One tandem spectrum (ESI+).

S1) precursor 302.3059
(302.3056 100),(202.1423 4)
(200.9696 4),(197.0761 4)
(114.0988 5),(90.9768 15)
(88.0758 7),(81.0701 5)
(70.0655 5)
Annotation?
Ion formula C18H40NO2+; adduct and structure open. tR 4.9 min.
